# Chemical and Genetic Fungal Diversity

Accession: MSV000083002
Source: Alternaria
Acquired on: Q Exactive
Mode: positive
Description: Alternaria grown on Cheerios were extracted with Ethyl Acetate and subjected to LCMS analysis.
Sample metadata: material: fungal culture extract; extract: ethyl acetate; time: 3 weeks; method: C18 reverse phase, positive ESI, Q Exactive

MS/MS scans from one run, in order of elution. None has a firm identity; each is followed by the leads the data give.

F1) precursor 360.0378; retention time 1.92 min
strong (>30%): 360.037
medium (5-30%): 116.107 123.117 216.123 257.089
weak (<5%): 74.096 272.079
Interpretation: Low-mass fragments fit 123.117 C9H15+, 116.107 C6H14NO+, 74.096 C4H12N+.

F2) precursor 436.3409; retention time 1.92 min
strong (>30%): 149.023 [C8H5O3+]
medium (5-30%): 57.070 [C4H9+] 71.085 [C5H11+] 103.061 167.033 [C8H7O4+] 277.014 305.009 323.019
weak (<5%): 155.071 289.020 395.001 396.419 413.021 420.703
Interpretation: Likely formula C26H42O4 ([M+NH4]+, ion C26H46NO4+). Class: Benzene and substituted derivatives.
Ranked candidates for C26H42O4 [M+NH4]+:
  Dinonyl phthalate, CCCCCCCCCOC(=O)c1ccccc1C(=O)OCCCCCCCCC, p=0.13
  Di(2,6-dimethyl-4-heptyl) phthalate, CC(C)CC(CC(C)C)OC(=O)c1ccccc1C(=O)OC(CC(C)C)CC(C)C, p=0.04
  none of these, p=0.83

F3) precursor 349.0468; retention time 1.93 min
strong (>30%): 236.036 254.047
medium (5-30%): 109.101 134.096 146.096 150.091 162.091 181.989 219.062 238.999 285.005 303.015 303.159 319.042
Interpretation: Low-mass fragments fit 146.096 C10H12N+, 134.096 C9H12N+, 109.101 C8H13+.

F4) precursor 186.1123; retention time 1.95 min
strong (>30%): 57.070 [C4H9+] 85.028 [C4H5O2+] 102.055 [C4H8NO2+ loss of C5H8O] 102.091 [C5H12NO+ loss of C4H4O2]
medium (5-30%): 67.054 [C5H7+] 70.065 [C4H8N+] 79.054 [C6H7+] 81.070 [C6H9+] 85.065 [C5H9O+] 93.070 [C7H9+ loss of C2H7NO3] 121.101 123.080 [C8H11O+ loss of CH5NO2] 123.117 167.106
Interpretation: Likely formula C9H15NO3 ([M+H]+, ion C9H16NO3+).
Ranked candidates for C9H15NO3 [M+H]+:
  CC(=O)CC(=O)NC(=O)CC(C)C (in silico), p=0.07
  2-methyl-N-(3-oxobutanoyl)butanamide, CCC(C)C(=O)NC(=O)CC(C)=O, p=0.06
  N-(3-oxobutanoyl)pentanamide, CCCCC(=O)NC(=O)CC(C)=O, p=0.04
  none of these, p=0.83

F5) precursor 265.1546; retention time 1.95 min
strong (>30%): 72.081 [C4H10N+] 168.078 [C9H12O3+•]
medium (5-30%): 55.055 [C4H7+] 120.081 [C8H10N+] 139.039 [C7H7O3+] 166.086 [C9H12NO2+ loss of C5H9NO] 203.106 [C13H15O2+ loss of CH6N2O] 219.065 247.096 265.152 [C14H21N2O3+ (precursor)]
weak (<5%): 81.070 [C6H9+] 83.049 95.085 [C7H11+] 109.101
Interpretation: Tentatively Valylphenylalanine, CC(C)C(N)C(=O)NC(Cc1ccccc1)C(=O)O or a related isomer (C14H20N2O3, [M+H]+). Class: Carboxylic acids and derivatives.
Ranked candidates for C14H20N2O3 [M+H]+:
  Valylphenylalanine, CC(C)C(N)C(=O)NC(Cc1ccccc1)C(=O)O, p=0.56
  none of these, p=0.44

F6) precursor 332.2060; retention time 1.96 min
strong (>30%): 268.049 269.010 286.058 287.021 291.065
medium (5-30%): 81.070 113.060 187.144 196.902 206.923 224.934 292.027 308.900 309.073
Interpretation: Best ion formula, uncertain: C16H30NO6+. This scan alone may not settle the call. Some main peaks are unassigned, so the spectrum may be mixed.

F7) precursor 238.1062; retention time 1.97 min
strong (>30%): 197.080 [C10H13O4+ loss of C2H3N] 198.112
medium (5-30%): 81.070 [C6H9+] 95.049 [C6H7O+] 134.060 [C8H8NO+] 135.044 [C8H7O2+] 137.060 [C8H9O2+] 152.070 [C8H10NO2+ loss of C4H6O2] 153.091 [C9H13O2+ loss of C3H3NO2] 161.060 [C10H9O2+ loss of C2H7NO2] 177.054 [C10H9O3+ loss of C2H7NO] 178.086 [C10H12NO2+ loss of C2H4O2] 221.044 238.106 [C12H16NO4+ (precursor)]
Interpretation: Best ion formula, uncertain: C12H16NO4+.

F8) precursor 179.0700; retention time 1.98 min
strong (>30%): 94.065 95.049 [C6H7O+ loss of C4H4O2] 105.070 [C8H9+ loss of C2H2O3] 119.049 [C8H7O+ loss of C2H4O2] 133.065 [C9H9O+ loss of CH2O2] 161.059 [C10H9O2+ loss of H2O] 179.070 [C10H11O3+ (precursor)]
medium (5-30%): 56.965 120.044 136.075 137.059 [C8H9O2+ loss of C2H2O] 138.055 151.075 [C9H11O2+ loss of CO] 160.075
Interpretation: Likely formula C10H10O3 ([M+H]+, ion C10H11O3+).

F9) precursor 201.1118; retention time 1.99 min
strong (>30%): 79.055 [C6H7+] 93.070 [C7H9+] 119.085 [C9H11+ loss of CH6O4] 131.974 137.096 [C9H13O+ loss of CH2O2 + H2O] 147.080 [C10H11O+ loss of 3 H2O] 149.985 156.047 159.969 165.091 [C10H13O2+ loss of 2 H2O] 177.980 183.102 [C10H15O3+ loss of H2O] 201.111 [C10H17O4+ (precursor)]
medium (5-30%): 121.101
Interpretation: Likely formula C10H16O4 ([M+H]+, ion C10H17O4+).

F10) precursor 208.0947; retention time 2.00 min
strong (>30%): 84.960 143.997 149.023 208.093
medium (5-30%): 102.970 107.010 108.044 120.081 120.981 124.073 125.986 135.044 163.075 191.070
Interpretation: Best ion formula, uncertain: C9H15NNaO3+. The call may need more than this one scan. Some main peaks are unassigned, so the spectrum may be mixed.

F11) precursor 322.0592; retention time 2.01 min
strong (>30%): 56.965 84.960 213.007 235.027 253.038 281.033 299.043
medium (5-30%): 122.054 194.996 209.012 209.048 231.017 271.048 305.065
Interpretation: Reads as calcium adduct ion (CaC13H16NO6+).

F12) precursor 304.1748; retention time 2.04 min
strong (>30%): 113.060 [C6H9O2+]
medium (5-30%): 246.052
weak (<5%): 69.033 90.977 114.063 135.080 163.075 195.102 241.107 243.065 245.045 259.060 260.089 287.055
Interpretation: Tentatively C=C(C)C(=O)OCCOCCOCCOC(=O)C(=C)C or a related isomer (C14H22O6, [M+NH4]+).
Ranked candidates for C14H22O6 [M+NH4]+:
  C=C(C)C(=O)OCCOCCOCCOC(=O)C(=C)C, p=0.41
  none of these, p=0.59

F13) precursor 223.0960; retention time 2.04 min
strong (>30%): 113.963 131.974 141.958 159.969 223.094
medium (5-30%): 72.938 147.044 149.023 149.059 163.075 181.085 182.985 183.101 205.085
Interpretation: The ion is C12H15O4+. This scan alone may not settle the call. Some main peaks are unassigned, so the spectrum may be mixed.

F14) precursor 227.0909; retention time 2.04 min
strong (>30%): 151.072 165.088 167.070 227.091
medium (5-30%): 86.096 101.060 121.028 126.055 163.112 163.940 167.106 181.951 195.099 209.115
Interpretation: Best ion formula, uncertain: C11H15O5+.

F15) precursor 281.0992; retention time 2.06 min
strong (>30%): 281.099 [C12H18NaO6+ (precursor)]
medium (5-30%): 57.070 [C4H9+] 69.070 [C5H9+] 81.070 [C6H9+] 83.085 [C6H11+] 95.085 [C7H11+] 97.101 [C7H13+] 109.101 [C8H13+] 161.059 [C10H9O2+] 221.078 [C10H14NaO4+ loss of C2H4O2] 235.092 245.226 258.091 263.236
Interpretation: Likely formula C12H18O6 ([M+Na]+, ion C12H18NaO6+).

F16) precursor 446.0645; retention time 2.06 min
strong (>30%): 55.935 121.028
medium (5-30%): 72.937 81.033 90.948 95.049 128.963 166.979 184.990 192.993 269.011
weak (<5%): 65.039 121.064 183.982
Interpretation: Low-mass fragments fit 95.049 C6H7O+, 81.033 C5H5O+.

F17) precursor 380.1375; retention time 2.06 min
strong (>30%): 91.054 [C7H7+ benzyl/tropylium] 132.081 [C9H10N+] 380.138 [C24H18N3O2+ (precursor)]
medium (5-30%): 323.117 [C22H15N2O+ loss of C2H3NO]
weak (<5%): 72.081 121.028 133.084 171.150 183.100 287.035 299.033 307.021 324.120 361.160
Interpretation: [M+H]+ of C24H17N3O2, probably Benzomalvin B, CN1C(=O)c2ccccc2-n2c(nc3ccccc3c2=O)C1=Cc1ccccc1. Class: Pyrimidodiazepines.
Ranked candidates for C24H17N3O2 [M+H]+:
  Benzomalvin B, CN1C(=O)c2ccccc2-n2c(nc3ccccc3c2=O)C1=Cc1ccccc1, p=0.71
  none of these, p=0.29

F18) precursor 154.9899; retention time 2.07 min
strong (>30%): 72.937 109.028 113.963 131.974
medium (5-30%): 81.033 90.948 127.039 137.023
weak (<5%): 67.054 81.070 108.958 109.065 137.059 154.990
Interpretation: Reads as iron adduct ion (FeC4H7N2O+).

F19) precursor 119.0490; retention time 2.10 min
strong (>30%): 91.054 [C7H7+ loss of CO] 92.049 119.049 [C8H7O+ (precursor)]
medium (5-30%): 65.039 [C5H5+ loss of C3H2O]
weak (<5%): 53.039 72.081 92.057 95.049
Interpretation: The ion is C8H7O+.
Ranked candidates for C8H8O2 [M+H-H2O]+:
  Phenylacetic acid, O=C(O)Cc1ccccc1, p=0.30
  none of these, p=0.70

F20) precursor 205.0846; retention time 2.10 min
strong (>30%): 188.034 205.085 [C12H13O3+ (precursor)]
medium (5-30%): 97.028 [C5H5O2+] 98.096 105.070 [C8H9+] 116.107 145.065 [C10H9O+ loss of C2H4O2] 145.101 159.080 [C11H11O+ loss of CH2O2] 162.112 163.075 [C10H11O2+ loss of C2H2O] 177.054 [C10H9O3+ loss of C2H4] 177.090 [C11H13O2+ loss of CO] 187.075 [C12H11O2+ loss of H2O]
Interpretation: Best ion formula, uncertain: C12H13O3+. The call may need more than this one scan.

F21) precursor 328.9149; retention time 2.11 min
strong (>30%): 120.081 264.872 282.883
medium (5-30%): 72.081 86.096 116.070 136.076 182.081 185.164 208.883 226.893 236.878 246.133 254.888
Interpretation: Low-mass fragments fit 120.081 C8H10N+, 116.070 C5H10NO2+, 86.096 C5H12N+, 72.081 C4H10N+.

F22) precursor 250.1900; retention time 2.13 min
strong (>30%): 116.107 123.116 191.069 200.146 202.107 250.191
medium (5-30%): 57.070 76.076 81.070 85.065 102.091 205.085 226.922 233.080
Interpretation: Low-mass fragments fit 123.116 C9H15+, 116.107 C6H14NO+, 102.091 C5H12NO+, 85.065 C5H9O+, 81.070 C6H9+, 76.076 C3H10NO+, 57.070 C4H9+.

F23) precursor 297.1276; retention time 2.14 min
strong (>30%): 173.054 205.080 [C6H10N6NaO+ loss of C3H8O3] 237.107 [C7H14N6NaO2+ loss of C2H4O2] 249.106 [C8H14N6NaO2+ loss of CH4O2]
medium (5-30%): 71.085 [C5H11+] 81.070 95.085 99.080 136.075 137.079 [C4H10N4Na+] 208.096 235.091 [C7H12N6NaO2+ loss of C2H6O2] 267.117 [C8H16N6NaO3+ loss of CH2O] 279.231
Interpretation: Best ion formula, uncertain: C9H18N6NaO4+.
Ranked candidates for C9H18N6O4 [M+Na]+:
  COCNc1nc(NCOC)nc(N(CO)CO)n1, p=0.08
  COCN(COC)c1nc(N)nc(N(CO)CO)n1, p=0.07
  COCN(CO)c1nc(N)nc(N(CO)COC)n1 (in silico), p=0.07
  none of these, p=0.78

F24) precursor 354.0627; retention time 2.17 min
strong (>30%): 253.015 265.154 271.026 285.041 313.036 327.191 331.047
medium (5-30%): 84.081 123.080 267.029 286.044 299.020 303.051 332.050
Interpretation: Reads as iron adduct ion (FeC14H20NO6+).

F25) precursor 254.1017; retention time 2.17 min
strong (>30%): 95.085 [C7H11+] 122.060 [C7H8NO+] 151.039 [C8H7O3+] 153.065 177.102 180.102 [C10H14NO2+ loss of C2H2O3] 195.113 208.095 212.128 218.080 [C12H12NO3+ loss of 2 H2O] 219.064 [C12H11O4+ loss of H2O + NH3] 236.092 237.075 [C12H13O5+ loss of NH3] 237.124
Interpretation: Likely formula C12H15NO5 ([M+H]+, ion C12H16NO5+).

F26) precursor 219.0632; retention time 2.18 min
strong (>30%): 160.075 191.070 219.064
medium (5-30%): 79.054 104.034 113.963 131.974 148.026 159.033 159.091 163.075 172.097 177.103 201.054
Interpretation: Low-mass fragments fit 79.054 C6H7+.

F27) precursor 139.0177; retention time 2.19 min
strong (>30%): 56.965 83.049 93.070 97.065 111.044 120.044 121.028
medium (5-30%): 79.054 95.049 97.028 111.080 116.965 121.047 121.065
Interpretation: Unknown.

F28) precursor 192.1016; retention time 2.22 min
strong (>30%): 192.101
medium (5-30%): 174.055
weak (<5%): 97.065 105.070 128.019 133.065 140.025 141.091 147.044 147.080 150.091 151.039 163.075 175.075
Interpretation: Best ion formula, uncertain: C11H14NO2+. This scan alone may not settle the call.

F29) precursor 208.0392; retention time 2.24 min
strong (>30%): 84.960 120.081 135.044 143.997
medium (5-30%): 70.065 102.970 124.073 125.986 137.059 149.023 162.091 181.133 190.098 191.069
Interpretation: Reads as inorganic or metal-containing ion. This scan alone may not settle the call.
